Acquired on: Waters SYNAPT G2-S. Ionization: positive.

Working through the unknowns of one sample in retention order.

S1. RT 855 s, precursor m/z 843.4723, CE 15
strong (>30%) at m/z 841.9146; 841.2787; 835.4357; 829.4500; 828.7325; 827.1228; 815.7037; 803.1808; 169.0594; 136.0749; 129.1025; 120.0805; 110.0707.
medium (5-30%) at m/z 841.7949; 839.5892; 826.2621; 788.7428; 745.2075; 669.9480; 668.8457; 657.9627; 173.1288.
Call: By mass alone: 173.1288 C8H17N2O2+, 129.1025 C6H13N2O+, 120.0805 C8H10N+, 110.0707 C5H8N3+. Often a marker: 120.0805 (phenylalanine immonium), 110.0707 (histidine immonium); isomers are possible. The spectrum may be mixed.

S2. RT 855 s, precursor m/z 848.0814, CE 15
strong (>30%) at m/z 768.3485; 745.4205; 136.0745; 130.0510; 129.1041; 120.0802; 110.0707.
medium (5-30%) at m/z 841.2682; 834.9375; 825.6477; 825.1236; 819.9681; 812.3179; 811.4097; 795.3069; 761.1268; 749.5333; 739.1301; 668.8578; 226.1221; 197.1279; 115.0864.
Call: By mass alone: 120.0802 C8H10N+, 115.0864 C5H11N2O+, 110.0707 C5H8N3+. Often a marker: 120.0802 (phenylalanine immonium), 110.0707 (histidine immonium); isomers are possible. The spectrum may be mixed.

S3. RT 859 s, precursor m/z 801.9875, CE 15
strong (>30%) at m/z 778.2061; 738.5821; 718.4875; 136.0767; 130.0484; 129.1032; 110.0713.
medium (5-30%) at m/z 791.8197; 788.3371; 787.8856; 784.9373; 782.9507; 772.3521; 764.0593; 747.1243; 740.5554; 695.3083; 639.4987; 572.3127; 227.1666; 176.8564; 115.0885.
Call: By mass alone: 110.0713 C5H8N3+. Often a marker: 110.0713 (histidine immonium); isomers are possible. The spectrum may be mixed.

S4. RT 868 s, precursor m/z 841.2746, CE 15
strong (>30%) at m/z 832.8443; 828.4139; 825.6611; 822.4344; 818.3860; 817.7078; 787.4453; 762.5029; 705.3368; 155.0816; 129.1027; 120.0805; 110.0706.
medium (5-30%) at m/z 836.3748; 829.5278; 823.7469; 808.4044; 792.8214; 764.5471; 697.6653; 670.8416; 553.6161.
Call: By mass alone: 155.0816 C7H11N2O2+, 129.1027 C6H13N2O+, 120.0805 C8H10N+, 110.0706 C5H8N3+. Often a marker: 120.0805 (phenylalanine immonium), 110.0706 (histidine immonium); isomers are possible. The spectrum may be mixed.

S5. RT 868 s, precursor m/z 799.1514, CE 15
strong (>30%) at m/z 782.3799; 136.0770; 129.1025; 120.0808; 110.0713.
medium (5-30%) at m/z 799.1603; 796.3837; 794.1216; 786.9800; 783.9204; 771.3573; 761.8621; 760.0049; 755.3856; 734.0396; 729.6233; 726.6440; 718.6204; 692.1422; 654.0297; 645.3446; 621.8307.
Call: By mass alone: 129.1025 C6H13N2O+, 120.0808 C8H10N+, 110.0713 C5H8N3+. Often a marker: 120.0808 (phenylalanine immonium), 110.0713 (histidine immonium); isomers are possible. The spectrum may be mixed.

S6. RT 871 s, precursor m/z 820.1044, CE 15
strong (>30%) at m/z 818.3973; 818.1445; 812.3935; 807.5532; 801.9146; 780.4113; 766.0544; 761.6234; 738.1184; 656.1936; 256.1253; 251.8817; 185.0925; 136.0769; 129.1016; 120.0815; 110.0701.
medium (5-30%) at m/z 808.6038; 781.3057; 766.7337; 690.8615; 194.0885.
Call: By mass alone: 120.0815 C8H10N+. Often a marker: 120.0815 (phenylalanine immonium); isomers are possible. The spectrum may be mixed.

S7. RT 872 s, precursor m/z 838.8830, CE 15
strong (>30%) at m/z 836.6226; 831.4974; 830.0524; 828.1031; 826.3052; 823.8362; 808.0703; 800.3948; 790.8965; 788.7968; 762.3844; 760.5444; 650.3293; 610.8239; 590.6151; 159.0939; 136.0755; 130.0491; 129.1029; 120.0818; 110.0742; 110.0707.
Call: By mass alone: 130.0491 C5H8NO3+, 129.1029 C6H13N2O+, 110.0707 C5H8N3+. Often a marker: 110.0707 (histidine immonium); isomers are possible. The spectrum may be mixed.

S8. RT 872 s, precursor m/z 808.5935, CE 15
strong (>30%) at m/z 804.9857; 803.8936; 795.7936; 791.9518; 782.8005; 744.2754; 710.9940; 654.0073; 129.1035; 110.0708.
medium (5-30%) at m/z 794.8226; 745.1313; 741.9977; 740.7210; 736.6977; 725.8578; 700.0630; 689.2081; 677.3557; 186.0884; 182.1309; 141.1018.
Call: By mass alone: 110.0708 C5H8N3+. Often a marker: 110.0708 (histidine immonium); isomers are possible. The spectrum may be mixed.

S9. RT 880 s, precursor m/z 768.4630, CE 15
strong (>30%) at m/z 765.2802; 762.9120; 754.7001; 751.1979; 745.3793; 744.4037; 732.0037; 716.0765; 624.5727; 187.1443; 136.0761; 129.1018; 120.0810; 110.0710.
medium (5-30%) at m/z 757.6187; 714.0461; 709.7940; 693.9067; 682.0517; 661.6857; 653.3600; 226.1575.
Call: By mass alone: 136.0761 C8H10NO+, 120.0810 C8H10N+, 110.0710 C5H8N3+. Often a marker: 136.0761 (tyrosine immonium), 120.0810 (phenylalanine immonium), 110.0710 (histidine immonium); isomers are possible. The spectrum may be mixed.

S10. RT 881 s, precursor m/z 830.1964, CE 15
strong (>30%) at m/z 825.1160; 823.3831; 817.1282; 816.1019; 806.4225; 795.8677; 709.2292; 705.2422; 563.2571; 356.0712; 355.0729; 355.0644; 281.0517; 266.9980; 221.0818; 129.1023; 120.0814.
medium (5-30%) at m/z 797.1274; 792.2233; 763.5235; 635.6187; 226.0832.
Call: By mass alone: 129.1023 C6H13N2O+, 120.0814 C8H10N+. Often a marker: 120.0814 (phenylalanine immonium); isomers are possible. The spectrum may be mixed.

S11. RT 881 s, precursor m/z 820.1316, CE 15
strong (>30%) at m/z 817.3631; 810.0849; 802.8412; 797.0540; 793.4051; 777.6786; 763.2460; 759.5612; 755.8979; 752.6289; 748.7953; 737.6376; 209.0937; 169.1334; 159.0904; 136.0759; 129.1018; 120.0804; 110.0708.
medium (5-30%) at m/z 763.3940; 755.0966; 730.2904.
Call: By mass alone: 136.0759 C8H10NO+, 120.0804 C8H10N+, 110.0708 C5H8N3+. Often a marker: 136.0759 (tyrosine immonium), 120.0804 (phenylalanine immonium), 110.0708 (histidine immonium); isomers are possible. The spectrum may be mixed.

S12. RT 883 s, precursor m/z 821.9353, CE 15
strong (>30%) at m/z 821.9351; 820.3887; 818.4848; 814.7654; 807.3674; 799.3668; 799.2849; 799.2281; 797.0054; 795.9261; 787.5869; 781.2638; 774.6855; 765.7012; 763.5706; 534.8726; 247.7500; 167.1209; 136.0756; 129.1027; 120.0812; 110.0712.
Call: By mass alone: 129.1027 C6H13N2O+, 120.0812 C8H10N+, 110.0712 C5H8N3+. Often a marker: 120.0812 (phenylalanine immonium), 110.0712 (histidine immonium); isomers are possible. The spectrum may be mixed.

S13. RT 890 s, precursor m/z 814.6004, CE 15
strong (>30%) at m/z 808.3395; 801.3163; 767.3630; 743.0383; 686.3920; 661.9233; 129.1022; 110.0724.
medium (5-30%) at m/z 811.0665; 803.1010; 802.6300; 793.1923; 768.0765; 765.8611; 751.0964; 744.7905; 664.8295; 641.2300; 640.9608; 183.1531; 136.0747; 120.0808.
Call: By mass alone: 120.0808 C8H10N+. Often a marker: 120.0808 (phenylalanine immonium); isomers are possible. The spectrum may be mixed.

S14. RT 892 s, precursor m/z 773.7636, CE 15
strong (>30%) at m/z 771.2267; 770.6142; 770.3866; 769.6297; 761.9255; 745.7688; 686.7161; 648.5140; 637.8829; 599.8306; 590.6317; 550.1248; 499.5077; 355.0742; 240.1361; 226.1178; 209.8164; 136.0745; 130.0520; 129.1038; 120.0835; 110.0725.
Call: Mass differences fit CO to 745.7688. The spectrum may be mixed.

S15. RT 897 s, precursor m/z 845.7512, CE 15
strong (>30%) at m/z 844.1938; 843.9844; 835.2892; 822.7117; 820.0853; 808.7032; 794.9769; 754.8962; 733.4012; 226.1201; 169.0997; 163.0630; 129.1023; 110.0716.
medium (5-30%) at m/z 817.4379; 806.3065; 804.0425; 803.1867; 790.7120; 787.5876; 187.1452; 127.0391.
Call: By mass alone: 129.1023 C6H13N2O+, 127.0391 C6H7O3+. The spectrum may be mixed.

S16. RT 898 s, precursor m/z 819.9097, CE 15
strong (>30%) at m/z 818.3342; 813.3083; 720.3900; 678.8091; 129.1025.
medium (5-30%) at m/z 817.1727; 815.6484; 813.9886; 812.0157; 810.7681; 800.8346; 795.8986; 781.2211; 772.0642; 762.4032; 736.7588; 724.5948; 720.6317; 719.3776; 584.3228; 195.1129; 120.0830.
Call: By mass alone: 129.1025 C6H13N2O+. The spectrum may be mixed.

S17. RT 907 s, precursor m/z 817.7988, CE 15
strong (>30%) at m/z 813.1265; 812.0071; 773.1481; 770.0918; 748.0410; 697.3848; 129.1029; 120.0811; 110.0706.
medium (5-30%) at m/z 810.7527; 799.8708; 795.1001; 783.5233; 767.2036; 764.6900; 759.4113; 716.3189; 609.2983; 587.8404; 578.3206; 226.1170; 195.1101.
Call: By mass alone: 129.1029 C6H13N2O+, 120.0811 C8H10N+, 110.0706 C5H8N3+. Often a marker: 120.0811 (phenylalanine immonium), 110.0706 (histidine immonium); isomers are possible. The spectrum may be mixed.

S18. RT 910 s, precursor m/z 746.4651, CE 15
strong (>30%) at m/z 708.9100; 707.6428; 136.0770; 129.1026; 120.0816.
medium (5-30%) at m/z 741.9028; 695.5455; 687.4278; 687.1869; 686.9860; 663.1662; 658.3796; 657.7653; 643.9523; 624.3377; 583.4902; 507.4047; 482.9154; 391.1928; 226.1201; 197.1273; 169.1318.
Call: By mass alone: 129.1026 C6H13N2O+, 120.0816 C8H10N+. Often a marker: 120.0816 (phenylalanine immonium); isomers are possible. The spectrum may be mixed.

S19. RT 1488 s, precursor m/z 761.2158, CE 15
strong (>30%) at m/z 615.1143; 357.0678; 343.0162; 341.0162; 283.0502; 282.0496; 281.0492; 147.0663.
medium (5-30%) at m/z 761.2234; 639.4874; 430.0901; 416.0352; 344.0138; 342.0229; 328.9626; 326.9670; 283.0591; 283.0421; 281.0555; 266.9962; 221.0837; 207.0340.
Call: Likely siloxane background ion. A better scan would help confirm this. The spectrum may be mixed.
